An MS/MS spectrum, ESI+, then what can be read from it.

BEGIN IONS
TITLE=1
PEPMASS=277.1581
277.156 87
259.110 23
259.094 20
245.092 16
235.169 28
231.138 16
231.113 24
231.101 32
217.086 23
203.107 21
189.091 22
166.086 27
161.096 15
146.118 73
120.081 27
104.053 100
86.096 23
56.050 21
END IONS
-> By mass alone: 146.118 C7H16NO2+, 86.096 C5H12N+, 56.050 C3H6N+. Often a marker: 86.096 (leucine or isoleucine immonium); isomers are possible. Observed at 11.4 min.

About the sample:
Listed for the study as a whole: Synechococcus, environmental samples
MS platform: Q Exactive HF
Preparation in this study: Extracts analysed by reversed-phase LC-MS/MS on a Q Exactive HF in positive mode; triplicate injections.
Method: positive mode LC-MS/MS, Q Exactive HF
Project: DOM Interlab-LCMS 2021 - Lab24
